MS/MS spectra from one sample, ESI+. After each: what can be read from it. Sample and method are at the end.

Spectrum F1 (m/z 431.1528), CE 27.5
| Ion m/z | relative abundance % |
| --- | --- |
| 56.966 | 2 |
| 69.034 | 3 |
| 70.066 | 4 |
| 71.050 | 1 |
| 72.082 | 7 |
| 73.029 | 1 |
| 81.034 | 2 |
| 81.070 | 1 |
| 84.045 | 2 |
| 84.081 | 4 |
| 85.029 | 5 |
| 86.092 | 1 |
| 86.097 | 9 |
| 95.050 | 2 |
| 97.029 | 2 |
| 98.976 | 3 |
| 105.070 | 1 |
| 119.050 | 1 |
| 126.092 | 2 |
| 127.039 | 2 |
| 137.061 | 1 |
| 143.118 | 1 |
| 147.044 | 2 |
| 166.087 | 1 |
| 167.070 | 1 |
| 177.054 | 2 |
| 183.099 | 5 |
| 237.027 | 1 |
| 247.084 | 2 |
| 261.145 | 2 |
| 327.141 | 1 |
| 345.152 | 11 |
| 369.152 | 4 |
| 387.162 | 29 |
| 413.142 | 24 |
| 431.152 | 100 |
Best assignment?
Neutral losses: H2O to 413.142, C3H2O3 to 345.152. Small ions: 143.118 C7H15N2O+, 127.039 C6H7O3+, 126.092 C7H12NO+, 97.029 C5H5O2+, 95.050 C6H7O+, 86.097 C5H12N+, 85.029 C4H5O2+, 81.034 C5H5O+. Tentative formulas, best first: C15H23N6O9+ (score 0.43, explains 74%); C25H24N2O3P+ (score 0.29, explains 66%).

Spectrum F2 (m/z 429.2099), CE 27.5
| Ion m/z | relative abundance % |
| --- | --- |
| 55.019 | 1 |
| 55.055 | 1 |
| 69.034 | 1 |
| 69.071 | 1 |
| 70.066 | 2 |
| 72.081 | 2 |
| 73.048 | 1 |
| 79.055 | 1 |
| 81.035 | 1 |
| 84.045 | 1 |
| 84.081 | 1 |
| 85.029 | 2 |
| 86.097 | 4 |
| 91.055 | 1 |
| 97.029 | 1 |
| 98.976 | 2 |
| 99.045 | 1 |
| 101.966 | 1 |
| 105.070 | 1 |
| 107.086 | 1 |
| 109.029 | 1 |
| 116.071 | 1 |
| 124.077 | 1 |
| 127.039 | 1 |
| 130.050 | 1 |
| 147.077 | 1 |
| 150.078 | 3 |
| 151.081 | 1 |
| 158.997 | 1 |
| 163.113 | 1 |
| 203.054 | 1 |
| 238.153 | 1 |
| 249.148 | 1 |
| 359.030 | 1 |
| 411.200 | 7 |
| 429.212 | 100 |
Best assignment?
Neutral losses: H2O to 411.200. Small ions: 150.078 C6H8N5+, 130.050 C5H8NO3+, 127.039 C6H7O3+, 116.071 C5H10NO2+, 109.029 C6H5O2+, 107.086 C8H11+, 105.070 C8H9+, 91.055 C7H7+.

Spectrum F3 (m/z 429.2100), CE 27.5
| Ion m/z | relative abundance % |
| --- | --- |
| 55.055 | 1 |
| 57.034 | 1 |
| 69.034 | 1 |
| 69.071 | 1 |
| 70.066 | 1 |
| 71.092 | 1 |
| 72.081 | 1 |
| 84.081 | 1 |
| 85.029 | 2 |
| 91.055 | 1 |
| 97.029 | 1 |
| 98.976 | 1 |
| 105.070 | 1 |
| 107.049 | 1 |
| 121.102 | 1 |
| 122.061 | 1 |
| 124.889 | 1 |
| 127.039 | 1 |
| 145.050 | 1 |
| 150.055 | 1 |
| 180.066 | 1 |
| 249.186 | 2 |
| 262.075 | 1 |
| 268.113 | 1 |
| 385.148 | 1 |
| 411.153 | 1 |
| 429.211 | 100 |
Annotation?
Small ions: 150.055 C8H8NO2+, 145.050 C6H9O4+, 127.039 C6H7O3+, 122.061 C7H8NO+, 107.049 C7H7O+, 105.070 C8H9+, 97.029 C5H5O2+, 91.055 C7H7+.

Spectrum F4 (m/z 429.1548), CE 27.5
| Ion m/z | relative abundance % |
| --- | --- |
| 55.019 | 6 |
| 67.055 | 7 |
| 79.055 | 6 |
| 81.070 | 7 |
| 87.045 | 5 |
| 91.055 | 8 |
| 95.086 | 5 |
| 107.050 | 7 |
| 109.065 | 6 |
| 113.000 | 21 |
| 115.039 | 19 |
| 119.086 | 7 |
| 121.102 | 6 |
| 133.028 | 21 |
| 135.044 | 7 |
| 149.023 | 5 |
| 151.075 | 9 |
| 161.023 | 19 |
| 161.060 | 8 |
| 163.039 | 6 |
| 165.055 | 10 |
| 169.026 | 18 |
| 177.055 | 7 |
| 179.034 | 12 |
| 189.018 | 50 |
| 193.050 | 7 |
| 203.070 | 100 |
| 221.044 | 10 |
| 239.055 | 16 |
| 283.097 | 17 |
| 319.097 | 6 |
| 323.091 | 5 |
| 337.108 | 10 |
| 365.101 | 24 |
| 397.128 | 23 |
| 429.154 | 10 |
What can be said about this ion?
Likely formula C23H24O8 ([M+H]+, ion C23H25O8+).
Assigned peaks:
  55.019: C3H3O+
  67.055: C5H7+
  79.055: C6H7+
  81.070: C6H9+
  87.045: C4H7O2+
  91.055: C7H7+
  95.086: C7H11+
  107.050: C7H7O+
  109.065: C7H9O+
  115.039: C5H7O3+
  119.086: C9H11+
  121.102: C9H13+
  133.028: C8H5O2+
  135.044: C8H7O2+
  149.023: C8H5O3+
  151.075: C9H11O2+
  161.023: C9H5O3+
  161.060: C10H9O2+
  163.039: C9H7O3+
  165.055: C9H9O3+
  177.055: C10H9O3+
  179.034: C9H7O4+
  193.050: C10H9O4+
  203.070: C12H11O3+
  221.044: C11H9O5+
  239.055: C11H11O6+ (C12H14O2 lost)
  283.097: C17H15O4+ (C6H10O4 lost)
  319.097: C20H15O4+ (C3H10O4 lost)
  323.091: C19H15O5+ (C4H10O3 lost)
  337.108: C20H17O5+ (C3H8O3 lost)
  397.128: C22H21O7+ (CH4O lost)
  429.154: C23H25O8+ (precursor)

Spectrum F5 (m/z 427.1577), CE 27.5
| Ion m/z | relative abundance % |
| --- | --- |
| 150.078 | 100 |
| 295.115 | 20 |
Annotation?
[M+H]+ of C16H22N6O8; best candidate, uncertain: CC(O)C(NC(=O)N(C)c1ncnc2c1ncn2C1OC(CO)C(O)C1O)C(=O)O. Class: Purine nucleosides.
Candidates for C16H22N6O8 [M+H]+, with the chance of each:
  0.51 CC(O)C(NC(=O)N(C)c1ncnc2c1ncn2C1OC(CO)C(O)C1O)C(=O)O
  0.49 none of these
Assigned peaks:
  150.078: C6H8N5+
  295.115: C11H15N6O4+ (C5H8O4 lost)

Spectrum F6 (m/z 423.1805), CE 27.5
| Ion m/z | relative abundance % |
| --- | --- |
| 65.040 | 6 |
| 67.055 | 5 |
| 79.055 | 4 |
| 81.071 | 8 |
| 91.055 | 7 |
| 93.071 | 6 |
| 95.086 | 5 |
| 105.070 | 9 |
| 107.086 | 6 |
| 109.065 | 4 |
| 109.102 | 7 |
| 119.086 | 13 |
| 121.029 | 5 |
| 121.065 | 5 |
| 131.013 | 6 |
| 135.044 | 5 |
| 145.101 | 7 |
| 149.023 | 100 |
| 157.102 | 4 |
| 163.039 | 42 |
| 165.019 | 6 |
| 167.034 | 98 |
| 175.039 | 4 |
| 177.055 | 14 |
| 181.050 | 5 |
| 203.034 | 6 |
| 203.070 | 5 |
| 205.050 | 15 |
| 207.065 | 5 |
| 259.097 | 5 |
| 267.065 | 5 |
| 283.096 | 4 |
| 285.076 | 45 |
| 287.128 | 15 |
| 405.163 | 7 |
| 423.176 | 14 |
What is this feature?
Likely formula C25H26O6 ([M+H]+, ion C25H27O6+).
Assigned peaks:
  65.040: C5H5+
  67.055: C5H7+
  79.055: C6H7+
  81.071: C6H9+
  91.055: C7H7+
  93.071: C7H9+
  95.086: C7H11+
  105.070: C8H9+
  107.086: C8H11+
  109.102: C8H13+
  119.086: C9H11+
  121.029: C7H5O2+
  121.065: C8H9O+
  135.044: C8H7O2+
  145.101: C11H13+
  149.023: C8H5O3+
  157.102: C12H13+
  163.039: C9H7O3+
  165.019: C8H5O4+
  167.034: C8H7O4+
  177.055: C10H9O3+
  181.050: C9H9O4+
  203.034: C11H7O4+
  203.070: C12H11O3+
  205.050: C11H9O4+
  207.065: C11H11O4+
  259.097: C15H15O4+ (C10H12O2 lost)
  267.065: C16H11O4+ (C9H16O2 lost)
  285.076: C16H13O5+ (C9H14O lost)
  287.128: C17H19O4+ (C8H8O2 lost)
  423.176: C25H27O6+ (precursor)

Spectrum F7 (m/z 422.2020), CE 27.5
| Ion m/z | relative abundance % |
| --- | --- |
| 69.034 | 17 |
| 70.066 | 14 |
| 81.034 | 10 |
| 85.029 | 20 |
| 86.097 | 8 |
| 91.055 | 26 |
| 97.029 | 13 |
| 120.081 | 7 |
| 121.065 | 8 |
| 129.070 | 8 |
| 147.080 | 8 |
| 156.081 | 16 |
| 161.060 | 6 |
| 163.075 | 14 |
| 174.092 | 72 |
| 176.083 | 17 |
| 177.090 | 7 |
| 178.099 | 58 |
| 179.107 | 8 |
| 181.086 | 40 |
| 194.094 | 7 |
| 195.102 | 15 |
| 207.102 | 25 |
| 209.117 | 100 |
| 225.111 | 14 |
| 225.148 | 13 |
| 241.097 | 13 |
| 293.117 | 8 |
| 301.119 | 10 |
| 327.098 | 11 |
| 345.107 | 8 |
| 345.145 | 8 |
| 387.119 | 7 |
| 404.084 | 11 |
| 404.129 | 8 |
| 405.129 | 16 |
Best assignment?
Tentative composition C18H32NO10+.
Assigned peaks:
  69.034: C4H5O+
  81.034: C5H5O+
  85.029: C4H5O2+
  91.055: C7H7+
  97.029: C5H5O2+
  121.065: C8H9O+
  129.070: C10H9+
  147.080: C10H11O+
  156.081: C11H10N+
  161.060: C10H9O2+
  163.075: C10H11O2+
  174.092: C11H12NO+
  176.083: C11H12O2+•
  178.099: C11H14O2+•
  179.107: C11H15O2+
  181.086: C10H13O3+
  195.102: C11H15O3+
  207.102: C12H15O3+
  209.117: C12H17O3+
  225.148: C13H21O3+ (C5H11NO7 lost)

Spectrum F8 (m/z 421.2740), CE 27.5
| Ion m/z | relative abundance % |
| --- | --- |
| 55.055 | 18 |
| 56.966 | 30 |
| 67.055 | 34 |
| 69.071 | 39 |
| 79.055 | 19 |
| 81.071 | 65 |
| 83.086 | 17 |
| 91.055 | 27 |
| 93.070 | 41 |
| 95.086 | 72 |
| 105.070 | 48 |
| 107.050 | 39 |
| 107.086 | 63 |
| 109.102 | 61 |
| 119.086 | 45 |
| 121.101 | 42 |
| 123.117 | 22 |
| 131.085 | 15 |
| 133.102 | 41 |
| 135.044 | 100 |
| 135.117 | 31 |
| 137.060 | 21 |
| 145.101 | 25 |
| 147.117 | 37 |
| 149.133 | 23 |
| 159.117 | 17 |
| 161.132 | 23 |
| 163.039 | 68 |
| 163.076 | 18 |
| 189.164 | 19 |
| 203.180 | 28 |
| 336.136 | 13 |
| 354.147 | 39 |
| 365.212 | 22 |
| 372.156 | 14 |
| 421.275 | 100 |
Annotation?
Tentative composition C28H37O3+.
Assigned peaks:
  55.055: C4H7+
  67.055: C5H7+
  69.071: C5H9+
  79.055: C6H7+
  81.071: C6H9+
  83.086: C6H11+
  91.055: C7H7+
  93.070: C7H9+
  95.086: C7H11+
  105.070: C8H9+
  107.050: C7H7O+
  107.086: C8H11+
  109.102: C8H13+
  119.086: C9H11+
  121.101: C9H13+
  123.117: C9H15+
  131.085: C10H11+
  133.102: C10H13+
  135.044: C8H7O2+
  135.117: C10H15+
  137.060: C8H9O2+
  145.101: C11H13+
  147.117: C11H15+
  149.133: C11H17+
  159.117: C12H15+
  161.132: C12H17+
  163.039: C9H7O3+
  163.076: C10H11O2+
  189.164: C14H21+
  203.180: C15H23+
  365.212: C24H29O3+ (C4H8 lost)
  421.275: C28H37O3+ (precursor)

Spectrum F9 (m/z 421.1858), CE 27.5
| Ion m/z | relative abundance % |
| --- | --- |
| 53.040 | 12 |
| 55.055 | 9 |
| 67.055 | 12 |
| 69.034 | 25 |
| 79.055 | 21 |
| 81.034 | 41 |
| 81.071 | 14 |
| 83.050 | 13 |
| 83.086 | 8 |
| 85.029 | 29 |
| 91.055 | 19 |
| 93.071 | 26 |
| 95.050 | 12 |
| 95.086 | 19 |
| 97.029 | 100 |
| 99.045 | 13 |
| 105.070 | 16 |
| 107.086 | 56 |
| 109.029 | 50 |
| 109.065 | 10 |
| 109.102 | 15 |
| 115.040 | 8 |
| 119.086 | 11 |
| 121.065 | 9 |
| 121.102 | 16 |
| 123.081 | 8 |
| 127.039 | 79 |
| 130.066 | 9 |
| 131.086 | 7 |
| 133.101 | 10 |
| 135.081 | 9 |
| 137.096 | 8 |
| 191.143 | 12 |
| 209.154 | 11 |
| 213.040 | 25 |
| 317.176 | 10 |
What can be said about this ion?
Tentative composition C22H29O8+.
Assigned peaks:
  53.040: C4H5+
  55.055: C4H7+
  67.055: C5H7+
  69.034: C4H5O+
  79.055: C6H7+
  81.034: C5H5O+
  81.071: C6H9+
  83.050: C5H7O+
  83.086: C6H11+
  85.029: C4H5O2+
  91.055: C7H7+
  93.071: C7H9+
  95.050: C6H7O+
  95.086: C7H11+
  97.029: C5H5O2+
  99.045: C5H7O2+
  105.070: C8H9+
  107.086: C8H11+
  109.029: C6H5O2+
  109.065: C7H9O+
  109.102: C8H13+
  115.040: C5H7O3+
  119.086: C9H11+
  121.065: C8H9O+
  121.102: C9H13+
  123.081: C8H11O+
  127.039: C6H7O3+
  131.086: C10H11+
  133.101: C10H13+
  135.081: C9H11O+
  137.096: C9H13O+
  191.143: C13H19O+
  209.154: C13H21O2+
  213.040: C9H9O6+
  317.176: C19H25O4+ (C3H4O4 lost)

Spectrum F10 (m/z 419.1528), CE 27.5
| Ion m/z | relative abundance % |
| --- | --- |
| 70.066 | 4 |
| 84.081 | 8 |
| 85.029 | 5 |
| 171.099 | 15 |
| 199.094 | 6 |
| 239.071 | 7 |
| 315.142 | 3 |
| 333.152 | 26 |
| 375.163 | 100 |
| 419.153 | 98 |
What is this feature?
Likely formula C16H28O11 ([M+Na]+, ion C16H28NaO11+).
Assigned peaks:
  85.029: C4H5O2+
  171.099: C7H16NaO3+
  199.094: C8H16NaO4+
  333.152: C13H26NaO8+ (C3H2O3 lost)
  375.163: C15H28NaO9+ (CO2 lost)
  419.153: C16H28NaO11+ (precursor)

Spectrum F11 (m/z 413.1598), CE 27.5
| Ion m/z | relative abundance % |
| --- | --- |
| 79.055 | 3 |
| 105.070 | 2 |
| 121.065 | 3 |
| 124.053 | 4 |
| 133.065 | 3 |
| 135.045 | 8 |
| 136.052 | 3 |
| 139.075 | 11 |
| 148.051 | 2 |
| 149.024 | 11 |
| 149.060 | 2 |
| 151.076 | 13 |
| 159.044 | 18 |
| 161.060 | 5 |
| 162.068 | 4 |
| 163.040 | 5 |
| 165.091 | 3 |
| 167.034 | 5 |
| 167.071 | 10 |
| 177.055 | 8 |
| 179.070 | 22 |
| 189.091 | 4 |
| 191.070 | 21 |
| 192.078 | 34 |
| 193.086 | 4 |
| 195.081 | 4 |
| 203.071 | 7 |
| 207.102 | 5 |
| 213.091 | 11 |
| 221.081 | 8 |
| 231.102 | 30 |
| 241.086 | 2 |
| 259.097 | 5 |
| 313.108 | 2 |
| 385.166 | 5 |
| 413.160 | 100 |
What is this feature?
[M+H]+ of C23H24O7; a weak lead is dalpanol, COc1cc2c(cc1OC)C1C(=O)c3ccc4c(c3OC1CO2)CC(C(C)(C)O)O4 or something close to it. Class: Isoflavonoids.
Candidates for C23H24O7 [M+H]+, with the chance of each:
  0.09 Dihydroamorphigenin, COc1cc2c(cc1OC)C1C(=O)c3ccc4c(c3OC1CO2)CC(C(C)CO)O4
  0.06 dalpanol, COc1cc2c(cc1OC)C1C(=O)c3ccc4c(c3OC1CO2)CC(C(C)(C)O)O4
  0.04 COc1cc2c(cc1OC)C1C(=O)c3ccc4c(c3OC1CO2)CC(O)C(C)(C)O4
  0.81 none of these
Assigned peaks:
  79.055: C6H7+
  105.070: C8H9+
  121.065: C8H9O+
  124.053: C7H8O2+•
  133.065: C9H9O+
  135.045: C8H7O2+
  139.075: C8H11O2+
  149.024: C8H5O3+
  149.060: C9H9O2+
  151.076: C9H11O2+
  159.044: C10H7O2+
  161.060: C10H9O2+
  162.068: C10H10O2+•
  163.040: C9H7O3+
  165.091: C10H13O2+
  167.034: C8H7O4+
  167.071: C9H11O3+
  177.055: C10H9O3+
  179.070: C10H11O3+
  189.091: C12H13O2+
  191.070: C11H11O3+
  192.078: C11H12O3+•
  193.086: C11H13O3+
  195.081: C14H11O+
  203.071: C12H11O3+
  207.102: C12H15O3+
  213.091: C14H13O2+
  221.081: C12H13O4+ (C11H12O3 lost)
  231.102: C14H15O3+ (C9H10O4 lost)
  241.086: C15H13O3+ (C8H12O4 lost)
  259.097: C15H15O4+ (C8H10O3 lost)
  313.108: C18H17O5+ (C5H8O2 lost)
  385.166: C22H25O6+ (CO lost)
  413.160: C23H25O7+ (precursor)

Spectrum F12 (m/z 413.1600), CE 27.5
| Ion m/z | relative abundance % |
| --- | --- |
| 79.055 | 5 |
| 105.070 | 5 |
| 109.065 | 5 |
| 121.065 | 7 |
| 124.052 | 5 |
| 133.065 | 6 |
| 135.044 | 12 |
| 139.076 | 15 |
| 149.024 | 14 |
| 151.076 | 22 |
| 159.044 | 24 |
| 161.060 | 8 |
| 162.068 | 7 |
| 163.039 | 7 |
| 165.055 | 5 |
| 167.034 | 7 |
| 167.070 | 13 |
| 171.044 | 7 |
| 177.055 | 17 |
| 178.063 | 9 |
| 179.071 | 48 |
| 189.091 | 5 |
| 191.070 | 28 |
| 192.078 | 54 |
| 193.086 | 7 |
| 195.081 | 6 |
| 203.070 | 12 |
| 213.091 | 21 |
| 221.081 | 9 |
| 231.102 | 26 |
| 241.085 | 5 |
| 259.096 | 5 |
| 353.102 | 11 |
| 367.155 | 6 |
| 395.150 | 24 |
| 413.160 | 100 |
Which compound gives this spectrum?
[M+H]+ of C23H24O7; a weak lead is dalpanol, COc1cc2c(cc1OC)C1C(=O)c3ccc4c(c3OC1CO2)CC(C(C)(C)O)O4 or something close to it. Class: Isoflavonoids.
Candidates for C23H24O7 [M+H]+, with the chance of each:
  0.09 Dihydroamorphigenin, COc1cc2c(cc1OC)C1C(=O)c3ccc4c(c3OC1CO2)CC(C(C)CO)O4
  0.06 dalpanol, COc1cc2c(cc1OC)C1C(=O)c3ccc4c(c3OC1CO2)CC(C(C)(C)O)O4
  0.04 COc1cc2c(cc1OC)C1C(=O)c3ccc4c(c3OC1CO2)CC(O)C(C)(C)O4
  0.81 none of these
Assigned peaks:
  79.055: C6H7+
  105.070: C8H9+
  109.065: C7H9O+
  121.065: C8H9O+
  124.052: C7H8O2+•
  133.065: C9H9O+
  135.044: C8H7O2+
  139.076: C8H11O2+
  149.024: C8H5O3+
  151.076: C9H11O2+
  159.044: C10H7O2+
  161.060: C10H9O2+
  162.068: C10H10O2+•
  163.039: C9H7O3+
  165.055: C9H9O3+
  167.034: C8H7O4+
  167.070: C9H11O3+
  171.044: C11H7O2+
  177.055: C10H9O3+
  178.063: C10H10O3+•
  179.071: C10H11O3+
  189.091: C12H13O2+
  191.070: C11H11O3+
  192.078: C11H12O3+•
  193.086: C11H13O3+
  195.081: C14H11O+
  203.070: C12H11O3+
  213.091: C14H13O2+
  221.081: C12H13O4+ (C11H12O3 lost)
  231.102: C14H15O3+ (C9H10O4 lost)
  241.085: C15H13O3+ (C8H12O4 lost)
  259.096: C15H15O4+ (C8H10O3 lost)
  353.102: C20H17O6+ (C3H8O lost)
  367.155: C22H23O5+ (CH2O2 lost)
  395.150: C23H23O6+ (H2O lost)
  413.160: C23H25O7+ (precursor)

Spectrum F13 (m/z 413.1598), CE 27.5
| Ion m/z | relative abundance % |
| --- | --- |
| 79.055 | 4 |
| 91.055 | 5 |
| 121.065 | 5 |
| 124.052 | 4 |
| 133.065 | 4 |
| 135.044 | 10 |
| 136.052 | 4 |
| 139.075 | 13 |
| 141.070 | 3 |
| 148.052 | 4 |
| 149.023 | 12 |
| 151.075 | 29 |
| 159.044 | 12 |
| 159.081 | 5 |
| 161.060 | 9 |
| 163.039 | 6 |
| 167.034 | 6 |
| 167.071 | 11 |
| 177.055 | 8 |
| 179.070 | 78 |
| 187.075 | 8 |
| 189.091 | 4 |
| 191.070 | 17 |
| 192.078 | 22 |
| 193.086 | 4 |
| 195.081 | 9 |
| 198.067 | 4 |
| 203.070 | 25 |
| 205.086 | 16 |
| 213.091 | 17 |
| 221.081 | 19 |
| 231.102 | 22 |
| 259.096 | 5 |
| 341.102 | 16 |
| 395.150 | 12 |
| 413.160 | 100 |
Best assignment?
[M+H]+ of C23H24O7; a weak lead is dalpanol, COc1cc2c(cc1OC)C1C(=O)c3ccc4c(c3OC1CO2)CC(C(C)(C)O)O4 or something close to it. Class: Isoflavonoids.
Candidates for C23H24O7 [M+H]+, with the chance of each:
  0.09 Dihydroamorphigenin, COc1cc2c(cc1OC)C1C(=O)c3ccc4c(c3OC1CO2)CC(C(C)CO)O4
  0.06 dalpanol, COc1cc2c(cc1OC)C1C(=O)c3ccc4c(c3OC1CO2)CC(C(C)(C)O)O4
  0.04 COc1cc2c(cc1OC)C1C(=O)c3ccc4c(c3OC1CO2)CC(O)C(C)(C)O4
  0.81 none of these
Assigned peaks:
  79.055: C6H7+
  91.055: C7H7+
  121.065: C8H9O+
  133.065: C9H9O+
  135.044: C8H7O2+
  139.075: C8H11O2+
  141.070: C11H9+
  149.023: C8H5O3+
  151.075: C9H11O2+
  159.044: C10H7O2+
  159.081: C11H11O+
  161.060: C10H9O2+
  163.039: C9H7O3+
  167.034: C8H7O4+
  167.071: C9H11O3+
  177.055: C10H9O3+
  179.070: C10H11O3+
  187.075: C12H11O2+
  189.091: C12H13O2+
  191.070: C11H11O3+
  192.078: C11H12O3+•
  193.086: C11H13O3+
  195.081: C14H11O+
  203.070: C12H11O3+
  205.086: C12H13O3+
  213.091: C14H13O2+
  221.081: C12H13O4+ (C11H12O3 lost)
  231.102: C14H15O3+ (C9H10O4 lost)
  259.096: C15H15O4+ (C8H10O3 lost)
  341.102: C19H17O6+ (C4H8O lost)
  395.150: C23H23O6+ (H2O lost)
  413.160: C23H25O7+ (precursor)

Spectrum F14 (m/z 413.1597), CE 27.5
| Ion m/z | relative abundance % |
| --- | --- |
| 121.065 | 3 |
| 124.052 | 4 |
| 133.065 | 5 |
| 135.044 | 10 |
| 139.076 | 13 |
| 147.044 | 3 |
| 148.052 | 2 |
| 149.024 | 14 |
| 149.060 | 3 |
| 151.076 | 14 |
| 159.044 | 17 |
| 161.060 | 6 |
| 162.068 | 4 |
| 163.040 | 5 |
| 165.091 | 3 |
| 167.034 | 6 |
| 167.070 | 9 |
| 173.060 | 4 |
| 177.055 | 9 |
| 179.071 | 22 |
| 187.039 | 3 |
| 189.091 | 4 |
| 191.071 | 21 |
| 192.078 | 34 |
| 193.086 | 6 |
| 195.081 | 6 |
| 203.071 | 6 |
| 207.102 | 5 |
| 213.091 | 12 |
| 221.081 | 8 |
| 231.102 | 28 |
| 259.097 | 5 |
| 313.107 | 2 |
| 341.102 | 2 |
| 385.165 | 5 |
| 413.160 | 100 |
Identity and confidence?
[M+H]+ of C23H24O7; a weak lead is dalpanol, COc1cc2c(cc1OC)C1C(=O)c3ccc4c(c3OC1CO2)CC(C(C)(C)O)O4 or something close to it. Class: Isoflavonoids.
Candidates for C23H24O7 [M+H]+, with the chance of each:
  0.09 Dihydroamorphigenin, COc1cc2c(cc1OC)C1C(=O)c3ccc4c(c3OC1CO2)CC(C(C)CO)O4
  0.06 dalpanol, COc1cc2c(cc1OC)C1C(=O)c3ccc4c(c3OC1CO2)CC(C(C)(C)O)O4
  0.04 COc1cc2c(cc1OC)C1C(=O)c3ccc4c(c3OC1CO2)CC(O)C(C)(C)O4
  0.81 none of these
Assigned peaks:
  121.065: C8H9O+
  124.052: C7H8O2+•
  133.065: C9H9O+
  135.044: C8H7O2+
  139.076: C8H11O2+
  147.044: C9H7O2+
  149.024: C8H5O3+
  149.060: C9H9O2+
  151.076: C9H11O2+
  159.044: C10H7O2+
  161.060: C10H9O2+
  162.068: C10H10O2+•
  163.040: C9H7O3+
  165.091: C10H13O2+
  167.034: C8H7O4+
  167.070: C9H11O3+
  173.060: C11H9O2+
  177.055: C10H9O3+
  179.071: C10H11O3+
  187.039: C11H7O3+
  189.091: C12H13O2+
  191.071: C11H11O3+
  192.078: C11H12O3+•
  193.086: C11H13O3+
  195.081: C14H11O+
  203.071: C12H11O3+
  207.102: C12H15O3+
  213.091: C14H13O2+
  221.081: C12H13O4+ (C11H12O3 lost)
  231.102: C14H15O3+ (C9H10O4 lost)
  259.097: C15H15O4+ (C8H10O3 lost)
  313.107: C18H17O5+ (C5H8O2 lost)
  341.102: C19H17O6+ (C4H8O lost)
  385.165: C22H25O6+ (CO lost)
  413.160: C23H25O7+ (precursor)

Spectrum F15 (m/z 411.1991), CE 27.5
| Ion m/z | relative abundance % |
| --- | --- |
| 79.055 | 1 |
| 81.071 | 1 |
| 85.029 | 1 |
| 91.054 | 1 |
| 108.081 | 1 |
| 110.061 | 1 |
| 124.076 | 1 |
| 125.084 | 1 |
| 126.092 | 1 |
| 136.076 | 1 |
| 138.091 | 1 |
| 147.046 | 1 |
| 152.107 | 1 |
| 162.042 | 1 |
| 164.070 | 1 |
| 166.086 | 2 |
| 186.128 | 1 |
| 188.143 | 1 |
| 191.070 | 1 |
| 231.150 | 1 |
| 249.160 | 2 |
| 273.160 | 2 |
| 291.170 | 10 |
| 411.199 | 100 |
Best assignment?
Small ions: 166.086 C9H12NO2+, 162.042 C6H4N5O+, 152.107 C9H14NO+, 138.091 C8H12NO+, 136.076 C8H10NO+, 126.092 C7H12NO+, 124.076 C7H10NO+, 110.061 C6H8NO+, 108.081 C7H10N+, 91.054 C7H7+, 85.029 C4H5O2+. Tentative formulas, best first: C17H27N6O6+ (score 0.22, explains 85%).

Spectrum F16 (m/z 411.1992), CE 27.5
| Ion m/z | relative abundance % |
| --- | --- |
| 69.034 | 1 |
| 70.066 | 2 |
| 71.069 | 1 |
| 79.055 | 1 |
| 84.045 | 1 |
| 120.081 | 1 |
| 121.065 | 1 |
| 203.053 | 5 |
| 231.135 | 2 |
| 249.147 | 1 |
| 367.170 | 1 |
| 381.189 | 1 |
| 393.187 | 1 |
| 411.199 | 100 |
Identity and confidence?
Neutral losses: CH2O to 381.189, C6H10O5 to 249.147, C6H12O6 to 231.135. Small ions: 121.065 C8H9O+, 120.081 C8H10N+, 84.045 C4H6NO+, 79.055 C6H7+.

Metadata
Species named by the depositors: Amorpha fruticosa
Instrument: Q Exactive
Data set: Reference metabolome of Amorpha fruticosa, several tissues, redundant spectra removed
